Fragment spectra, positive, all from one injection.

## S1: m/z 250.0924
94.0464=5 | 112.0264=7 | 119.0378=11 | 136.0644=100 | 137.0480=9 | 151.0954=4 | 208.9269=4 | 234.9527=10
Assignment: Tentative composition C10H12N5O3+. This scan alone may not settle the call. Confidence 0.64. It comes off at 1.1 min.
Peak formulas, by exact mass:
m/z 136.0644 C7H8N2O+•
m/z 119.0378 C7H5NO+•

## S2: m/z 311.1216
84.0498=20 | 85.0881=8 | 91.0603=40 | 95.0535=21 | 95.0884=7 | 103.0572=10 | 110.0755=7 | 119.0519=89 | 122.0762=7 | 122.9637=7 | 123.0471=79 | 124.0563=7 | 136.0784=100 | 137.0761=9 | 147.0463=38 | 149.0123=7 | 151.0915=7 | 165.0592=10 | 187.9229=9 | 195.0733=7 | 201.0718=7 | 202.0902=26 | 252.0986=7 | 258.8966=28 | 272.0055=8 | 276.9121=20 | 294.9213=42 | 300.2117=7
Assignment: Tentative composition C14H19N2O6+. Some main peaks are unassigned, so the spectrum may be mixed. It comes off at 1.4 min.

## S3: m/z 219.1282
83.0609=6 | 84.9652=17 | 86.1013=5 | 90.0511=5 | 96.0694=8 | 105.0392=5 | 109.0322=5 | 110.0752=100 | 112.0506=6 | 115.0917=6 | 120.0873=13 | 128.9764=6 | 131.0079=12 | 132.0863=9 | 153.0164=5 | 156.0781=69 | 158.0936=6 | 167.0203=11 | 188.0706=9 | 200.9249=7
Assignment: Fragments with one fitting formula: 83.0609 C4H7N2+. It comes off at 2.1 min.

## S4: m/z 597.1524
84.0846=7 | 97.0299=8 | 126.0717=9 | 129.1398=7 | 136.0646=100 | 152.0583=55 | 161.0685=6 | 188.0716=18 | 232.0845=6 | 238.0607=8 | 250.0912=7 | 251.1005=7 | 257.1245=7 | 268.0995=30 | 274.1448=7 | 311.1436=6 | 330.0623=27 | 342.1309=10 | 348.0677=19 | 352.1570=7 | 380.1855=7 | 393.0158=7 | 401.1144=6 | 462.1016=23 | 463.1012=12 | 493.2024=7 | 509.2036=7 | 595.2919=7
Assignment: Tentatively Nc1ncnc2c1ncn2C1OC(COP(=O)(O)OC2C(CO)OC(n3cnc4c(N)ncnc43)C2O)C(O)C1O or a related isomer (C20H25N10O10P, [M+H]+). Confidence 0.50. It comes off at 2.3 min.
Peak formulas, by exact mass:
m/z 463.1012 C15H16N10O6P+
m/z 380.1855 C19H22N7O2+
m/z 232.0845 C10H10N5O2+
m/z 188.0716 C11H10NO2+
m/z 161.0685 C4H9N4O3+
m/z 129.1398 C7H17N2+
Chance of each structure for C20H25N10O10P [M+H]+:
0.11 Nc1ncnc2c1ncn2C1OC(COP(=O)(O)OC2C(CO)OC(n3cnc4c(N)ncnc43)C2O)C(O)C1O
0.08 Nc1ncnc2c1ncn2C1OC(COP(=O)(O)OC2C(O)C(CO)OC2n2cnc3c(N)ncnc32)C(O)C1O
0.81 none of these

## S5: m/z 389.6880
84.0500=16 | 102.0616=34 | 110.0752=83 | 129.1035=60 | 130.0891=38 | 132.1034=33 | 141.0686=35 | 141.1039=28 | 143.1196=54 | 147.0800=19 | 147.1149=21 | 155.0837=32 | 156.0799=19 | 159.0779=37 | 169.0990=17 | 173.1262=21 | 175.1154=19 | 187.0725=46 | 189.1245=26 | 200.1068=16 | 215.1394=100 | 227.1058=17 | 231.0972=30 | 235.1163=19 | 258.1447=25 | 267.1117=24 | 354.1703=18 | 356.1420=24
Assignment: Not annotated. It comes off at 2.6 min.

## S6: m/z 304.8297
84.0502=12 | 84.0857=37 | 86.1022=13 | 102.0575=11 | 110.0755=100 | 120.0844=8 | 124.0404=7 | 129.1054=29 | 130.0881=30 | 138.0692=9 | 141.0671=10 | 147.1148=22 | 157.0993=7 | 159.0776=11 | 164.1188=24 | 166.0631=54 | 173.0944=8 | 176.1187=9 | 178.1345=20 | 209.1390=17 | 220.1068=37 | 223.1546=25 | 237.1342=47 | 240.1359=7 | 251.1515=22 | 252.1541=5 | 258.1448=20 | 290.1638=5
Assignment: Unassigned. It comes off at 2.7 min.

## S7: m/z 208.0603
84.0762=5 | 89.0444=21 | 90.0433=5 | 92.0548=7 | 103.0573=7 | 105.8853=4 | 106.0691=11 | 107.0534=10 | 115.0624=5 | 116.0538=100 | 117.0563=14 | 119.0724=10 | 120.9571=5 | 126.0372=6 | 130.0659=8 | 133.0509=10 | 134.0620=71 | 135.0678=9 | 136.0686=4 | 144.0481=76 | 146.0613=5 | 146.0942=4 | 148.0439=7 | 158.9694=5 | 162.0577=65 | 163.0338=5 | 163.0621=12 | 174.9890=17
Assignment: Losses from the precursor: CH2O2 to 162.0577, C2H2O3 to 134.0620. Fragments with one fitting formula: 130.0659 C9H8N+. It comes off at 2.8 min.

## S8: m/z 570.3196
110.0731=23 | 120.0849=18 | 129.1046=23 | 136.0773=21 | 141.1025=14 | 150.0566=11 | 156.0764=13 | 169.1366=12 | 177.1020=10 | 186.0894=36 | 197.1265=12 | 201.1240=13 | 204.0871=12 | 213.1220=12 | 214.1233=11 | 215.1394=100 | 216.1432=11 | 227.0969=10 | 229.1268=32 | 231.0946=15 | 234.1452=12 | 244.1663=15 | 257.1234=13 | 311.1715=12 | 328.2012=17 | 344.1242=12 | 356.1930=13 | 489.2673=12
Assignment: Ion C25H44N7O8+, likely [M+H]+ of C25H43N7O8; structure open. This scan alone may not settle the call. Confidence 0.87. It comes off at 2.9 min.
Peak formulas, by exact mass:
m/z 344.1242 C14H20N2O8+•
m/z 311.1715 C13H27O8+
m/z 244.1663 C11H22N3O3+
m/z 234.1452 C9H20N3O4+
m/z 231.0946 C4H15N4O7+
m/z 215.1394 C10H19N2O3+
m/z 214.1233 C14H16NO+
m/z 204.0871 C8H14NO5+
m/z 201.1240 C9H17N2O3+
m/z 177.1020 C8H11N5+•
m/z 150.0566 C8H8NO2+
m/z 141.1025 C7H13N2O+
m/z 136.0773 C8H10NO+

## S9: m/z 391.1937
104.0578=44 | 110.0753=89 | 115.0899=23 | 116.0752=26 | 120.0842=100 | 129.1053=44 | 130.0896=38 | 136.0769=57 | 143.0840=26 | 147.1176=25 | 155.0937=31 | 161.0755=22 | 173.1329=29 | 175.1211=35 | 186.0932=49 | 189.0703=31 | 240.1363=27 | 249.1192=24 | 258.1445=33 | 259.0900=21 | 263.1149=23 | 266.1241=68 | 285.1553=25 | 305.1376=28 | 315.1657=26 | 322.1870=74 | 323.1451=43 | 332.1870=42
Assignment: Fragments with one fitting formula: 173.1329 C13H17+, 155.0937 C6H11N4O+, 147.1176 C11H15+, 136.0769 C8H10NO+. Commonly read as 136.0769 (tyrosine immonium), though other structures fit. It comes off at 2.9 min.

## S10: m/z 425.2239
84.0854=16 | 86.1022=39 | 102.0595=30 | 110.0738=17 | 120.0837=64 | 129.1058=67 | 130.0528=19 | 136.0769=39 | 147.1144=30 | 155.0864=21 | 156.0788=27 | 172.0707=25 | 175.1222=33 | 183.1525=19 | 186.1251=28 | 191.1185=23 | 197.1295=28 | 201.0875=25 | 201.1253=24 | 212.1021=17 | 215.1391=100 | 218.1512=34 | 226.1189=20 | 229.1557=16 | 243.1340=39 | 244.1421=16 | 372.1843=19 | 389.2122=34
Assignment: Fragments with one fitting formula: 155.0864 C12H11+, 136.0769 C8H10NO+. Commonly read as 136.0769 (tyrosine immonium), though other structures fit. It comes off at 3.0 min.

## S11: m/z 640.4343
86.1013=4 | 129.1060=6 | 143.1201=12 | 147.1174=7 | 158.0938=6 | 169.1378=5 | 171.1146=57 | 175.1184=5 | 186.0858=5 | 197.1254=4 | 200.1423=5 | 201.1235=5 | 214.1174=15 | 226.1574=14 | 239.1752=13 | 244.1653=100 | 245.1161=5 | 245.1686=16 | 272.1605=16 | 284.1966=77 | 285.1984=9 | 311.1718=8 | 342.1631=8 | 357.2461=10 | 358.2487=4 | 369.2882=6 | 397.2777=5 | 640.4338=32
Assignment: Ion C31H58N7O7+, likely [M+H]+ of C31H57N7O7; structure open. Confidence 0.86. It comes off at 3.2 min.
Peak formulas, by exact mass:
m/z 397.2777 C15H37N6O6+
m/z 369.2882 C19H37N4O3+
m/z 357.2461 C12H33N6O6+
m/z 284.1966 C12H24N6O2+•
m/z 272.1605 C10H20N6O3+•
m/z 245.1161 C11H13N6O+
m/z 239.1752 C11H21N5O+•
m/z 214.1174 C7H14N6O2+•
m/z 201.1235 C9H17N2O3+
m/z 197.1254 C5H17N4O4+
m/z 171.1146 C8H15N2O2+
m/z 158.0938 C6H12N3O2+
m/z 147.1174 C11H15+

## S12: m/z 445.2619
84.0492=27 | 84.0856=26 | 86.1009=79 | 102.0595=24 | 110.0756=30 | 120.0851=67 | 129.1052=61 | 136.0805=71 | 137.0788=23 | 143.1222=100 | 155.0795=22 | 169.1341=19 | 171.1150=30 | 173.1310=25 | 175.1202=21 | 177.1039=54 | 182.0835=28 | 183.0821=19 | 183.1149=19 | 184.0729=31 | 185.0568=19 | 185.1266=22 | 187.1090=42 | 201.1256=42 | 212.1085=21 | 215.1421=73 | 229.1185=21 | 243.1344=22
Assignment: Fragments with one fitting formula: 169.1341 C9H17N2O+. It comes off at 3.3 min.

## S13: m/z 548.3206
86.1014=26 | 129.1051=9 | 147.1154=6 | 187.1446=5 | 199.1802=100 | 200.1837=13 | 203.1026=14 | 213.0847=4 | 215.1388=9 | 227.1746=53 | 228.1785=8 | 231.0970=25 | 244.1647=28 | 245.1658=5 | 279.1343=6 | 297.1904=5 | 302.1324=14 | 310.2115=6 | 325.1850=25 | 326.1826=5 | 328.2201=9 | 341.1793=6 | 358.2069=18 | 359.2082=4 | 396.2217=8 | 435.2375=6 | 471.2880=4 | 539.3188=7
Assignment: Tentative composition C27H50NO8S+. The call may need more than this one scan. Some main peaks are unassigned, so the spectrum may be mixed. It comes off at 3.4 min.

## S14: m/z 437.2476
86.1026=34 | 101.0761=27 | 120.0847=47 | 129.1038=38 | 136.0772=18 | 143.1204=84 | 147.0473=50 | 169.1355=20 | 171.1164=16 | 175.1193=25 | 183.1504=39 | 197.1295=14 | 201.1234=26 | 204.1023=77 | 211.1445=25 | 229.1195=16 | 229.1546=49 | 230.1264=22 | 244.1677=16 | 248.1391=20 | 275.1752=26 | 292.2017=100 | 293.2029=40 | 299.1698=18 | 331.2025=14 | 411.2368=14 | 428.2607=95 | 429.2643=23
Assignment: Tentative composition C20H33N6O5+. The call may need more than this one scan. Confidence 0.61. It comes off at 3.6 min.
Peak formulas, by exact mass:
m/z 411.2368 C18H31N6O5+ loss of C2H2
m/z 275.1752 C14H21N5O+•
m/z 248.1391 C11H16N6O+•
m/z 230.1264 C8H16N5O3+
m/z 229.1195 C10H17N2O4+
m/z 211.1445 C11H19N2O2+
m/z 204.1023 C12H14NO2+
m/z 197.1295 C10H17N2O2+
m/z 183.1504 C10H19N2O+
m/z 175.1193 C6H15N4O2+
m/z 136.0772 C8H10NO+
m/z 129.1038 C6H13N2O+

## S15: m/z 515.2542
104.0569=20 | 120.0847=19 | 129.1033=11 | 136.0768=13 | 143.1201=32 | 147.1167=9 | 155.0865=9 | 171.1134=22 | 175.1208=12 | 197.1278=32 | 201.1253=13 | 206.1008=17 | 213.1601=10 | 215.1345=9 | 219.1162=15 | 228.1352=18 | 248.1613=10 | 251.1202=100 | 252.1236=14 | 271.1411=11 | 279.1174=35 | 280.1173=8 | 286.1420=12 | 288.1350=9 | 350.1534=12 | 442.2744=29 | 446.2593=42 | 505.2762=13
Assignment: Fragments with one fitting formula: 171.1134 C8H15N2O2+, 155.0865 C12H11+, 136.0768 C8H10NO+, 129.1033 C6H13N2O+. It comes off at 3.6 min.

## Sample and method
Organism or sample type: Mus musculus
Mass spectrometer: maXis 4G
Sample metadata: extract: methanol-water (7:3); treatment: PLT bile acid gavage; material: ileum
Data set: Bile acids gavage experiment
Keywords: bile acids, mice
Accession: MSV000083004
